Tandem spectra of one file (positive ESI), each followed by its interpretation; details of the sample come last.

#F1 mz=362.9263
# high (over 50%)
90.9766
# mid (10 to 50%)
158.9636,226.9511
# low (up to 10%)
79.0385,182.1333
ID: Likely salt cluster ion: C5H5O10Na6+. tR 9.0 min.

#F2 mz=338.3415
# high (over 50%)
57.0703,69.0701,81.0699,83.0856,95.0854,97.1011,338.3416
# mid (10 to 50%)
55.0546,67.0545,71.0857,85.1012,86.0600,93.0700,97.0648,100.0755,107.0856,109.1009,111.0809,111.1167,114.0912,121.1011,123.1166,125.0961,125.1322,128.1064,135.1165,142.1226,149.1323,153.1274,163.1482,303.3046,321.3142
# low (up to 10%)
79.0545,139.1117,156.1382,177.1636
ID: C22H44NO+; most likely C22H43NO as [M+H]+. No structure assigned. tR 9.1 min.
Peak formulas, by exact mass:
- 55.0546 C4H7+
- 57.0703 C4H9+
- 67.0545 C5H7+
- 69.0701 C5H9+
- 71.0857 C5H11+
- 79.0545 C6H7+
- 81.0699 C6H9+
- 83.0856 C6H11+
- 85.1012 C6H13+
- 86.0600 C4H8NO+
- 93.0700 C7H9+
- 95.0854 C7H11+
- 97.0648 C6H9O+
- 97.1011 C7H13+
- 100.0755 C5H10NO+
- 107.0856 C8H11+
- 109.1009 C8H13+
- 111.0809 C7H11O+
- 111.1167 C8H15+
- 114.0912 C6H12NO+
- 121.1011 C9H13+
- 123.1166 C9H15+
- 125.0961 C8H13O+
- 125.1322 C9H17+
- 128.1064 C7H14NO+
- 135.1165 C10H15+
- 139.1117 C9H15O+ loss of C13H29N
- 142.1226 C8H16NO+ loss of C14H28
- 149.1323 C11H17+ loss of C11H27NO
- 153.1274 C10H17O+ loss of C12H27N
- 156.1382 C9H18NO+ loss of C13H26
- 163.1482 C12H19+ loss of C10H25NO
- 177.1636 C13H21+ loss of C9H23NO
- 303.3046 C22H39+ loss of H2O + NH3
- 321.3142 C22H41O+ loss of NH3
- 338.3416 C22H44NO+ precursor

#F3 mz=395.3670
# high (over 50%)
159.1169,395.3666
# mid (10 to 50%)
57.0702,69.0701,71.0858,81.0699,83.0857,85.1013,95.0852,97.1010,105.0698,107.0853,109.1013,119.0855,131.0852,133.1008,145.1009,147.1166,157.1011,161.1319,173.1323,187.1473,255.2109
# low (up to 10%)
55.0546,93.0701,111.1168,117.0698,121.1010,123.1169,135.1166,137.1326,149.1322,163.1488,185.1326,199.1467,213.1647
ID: C29H47+; most likely C29H50O2 as [M+H-2H2O]+. No structure assigned. Class: Steroids and steroid derivatives. tR 9.1 min.
Peak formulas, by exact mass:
- 55.0546 C4H7+
- 57.0702 C4H9+
- 69.0701 C5H9+
- 71.0858 C5H11+
- 81.0699 C6H9+
- 83.0857 C6H11+
- 85.1013 C6H13+
- 93.0701 C7H9+
- 95.0852 C7H11+
- 97.1010 C7H13+
- 105.0698 C8H9+
- 107.0853 C8H11+
- 109.1013 C8H13+
- 111.1168 C8H15+
- 117.0698 C9H9+
- 119.0855 C9H11+
- 121.1010 C9H13+
- 123.1169 C9H15+
- 131.0852 C10H11+
- 133.1008 C10H13+
- 135.1166 C10H15+
- 137.1326 C10H17+
- 145.1009 C11H13+
- 147.1166 C11H15+
- 149.1322 C11H17+
- 157.1011 C12H13+
- 159.1169 C12H15+
- 161.1319 C12H17+
- 163.1488 C12H19+
- 173.1323 C13H17+
- 185.1326 C14H17+
- 187.1473 C14H19+
- 213.1647 C16H21+ loss of C13H26
- 255.2109 C19H27+ loss of C10H20
- 395.3666 C29H47+ precursor

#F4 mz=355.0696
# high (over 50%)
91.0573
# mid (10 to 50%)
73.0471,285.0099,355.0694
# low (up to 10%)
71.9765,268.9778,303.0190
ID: Reads as siloxane background ion. tR 9.3 min.

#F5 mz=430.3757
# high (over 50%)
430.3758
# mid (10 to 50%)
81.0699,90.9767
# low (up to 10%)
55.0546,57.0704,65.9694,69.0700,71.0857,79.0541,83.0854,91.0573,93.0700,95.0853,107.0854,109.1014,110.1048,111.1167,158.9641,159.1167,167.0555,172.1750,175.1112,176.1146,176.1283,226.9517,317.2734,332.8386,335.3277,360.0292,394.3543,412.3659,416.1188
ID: Ion formula probably C29H49O2+. The selected precursor is its M+1 isotope peak. tR 9.3 min.

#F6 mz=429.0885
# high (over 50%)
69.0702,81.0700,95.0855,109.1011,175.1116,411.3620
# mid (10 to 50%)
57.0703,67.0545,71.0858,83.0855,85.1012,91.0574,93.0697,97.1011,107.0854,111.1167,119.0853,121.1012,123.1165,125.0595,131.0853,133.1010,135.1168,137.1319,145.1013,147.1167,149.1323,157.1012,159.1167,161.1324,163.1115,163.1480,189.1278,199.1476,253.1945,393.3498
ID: Reads as siloxane background ion. A better scan would help confirm this. tR 9.3 min.

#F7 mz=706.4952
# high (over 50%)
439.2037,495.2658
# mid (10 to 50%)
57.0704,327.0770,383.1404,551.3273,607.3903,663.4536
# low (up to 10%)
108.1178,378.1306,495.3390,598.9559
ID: Tentative formulas, best first: C44H69NO4P+, score 0.12. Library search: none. tR 10.6 min.

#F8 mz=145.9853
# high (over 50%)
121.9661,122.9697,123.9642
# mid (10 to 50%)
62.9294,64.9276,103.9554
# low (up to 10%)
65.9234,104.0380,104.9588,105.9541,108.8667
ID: Reads as inorganic or metal-containing ion. tR 10.8 min.

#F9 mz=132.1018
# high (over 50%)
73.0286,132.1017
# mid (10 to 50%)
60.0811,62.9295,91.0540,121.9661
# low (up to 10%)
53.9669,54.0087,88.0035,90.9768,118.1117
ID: C6H14NO2+; most likely C6H14NO2 as [M]+. No structure assigned. Class: Organonitrogen compounds. tR 11.2 min.
Candidates, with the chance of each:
- 2-formyloxyethyl(trimethyl)azanium, C[N+](C)(C)CCOC=O as [M]+: 0.32
- Beta-alanine betaine, C[N+](C)(C)CCC(=O)[O-] as [M+H]+: 0.11
- something else: 0.57
Peak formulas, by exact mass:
- 60.0811 C3H10N+ loss of C3H4O2
- 73.0286 C3H5O2+ loss of C3H9N
- 132.1017 C6H14NO2+ precursor

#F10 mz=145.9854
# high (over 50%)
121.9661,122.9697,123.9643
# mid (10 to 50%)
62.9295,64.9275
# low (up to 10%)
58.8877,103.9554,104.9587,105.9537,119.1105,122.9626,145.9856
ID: Reads as inorganic or metal-containing ion. tR 11.2 min.

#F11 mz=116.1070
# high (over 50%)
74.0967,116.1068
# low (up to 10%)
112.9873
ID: The ion is C6H14NO+. Class: Carboxylic acids and derivatives. A better scan would help confirm this. tR 11.4 min.
Peak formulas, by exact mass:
- 74.0967 C4H12N+ loss of C2H2O
- 116.1068 C6H14NO+ precursor

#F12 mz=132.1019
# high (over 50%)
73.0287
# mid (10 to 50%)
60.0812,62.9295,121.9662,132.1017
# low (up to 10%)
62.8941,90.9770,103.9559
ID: C6H14NO2+; most likely C6H14NO2 as [M]+. No structure assigned. tR 11.5 min.
Candidates, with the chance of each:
- 2-formyloxyethyl(trimethyl)azanium, C[N+](C)(C)CCOC=O as [M]+: 0.32
- Beta-alanine betaine, C[N+](C)(C)CCC(=O)[O-] as [M+H]+: 0.11
- something else: 0.57
Peak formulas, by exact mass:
- 60.0812 C3H10N+ loss of C3H4O2
- 73.0287 C3H5O2+ loss of C3H9N
- 132.1017 C6H14NO2+ precursor

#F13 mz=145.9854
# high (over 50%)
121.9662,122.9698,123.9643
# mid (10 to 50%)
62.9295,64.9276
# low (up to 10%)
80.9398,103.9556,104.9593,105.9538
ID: Reads as inorganic or metal-containing ion. tR 11.6 min.

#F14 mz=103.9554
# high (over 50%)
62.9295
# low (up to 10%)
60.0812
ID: Reads as inorganic or metal-containing ion. A better scan would help confirm this. tR 11.7 min.

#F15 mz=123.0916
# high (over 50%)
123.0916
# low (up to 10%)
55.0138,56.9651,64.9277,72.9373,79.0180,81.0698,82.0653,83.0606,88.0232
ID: Ion formula probably C7H11N2+. tR 11.7 min.

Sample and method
Mass spectrometer: Q Exactive
Method: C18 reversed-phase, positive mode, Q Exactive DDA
Run type: pooled QC
Study: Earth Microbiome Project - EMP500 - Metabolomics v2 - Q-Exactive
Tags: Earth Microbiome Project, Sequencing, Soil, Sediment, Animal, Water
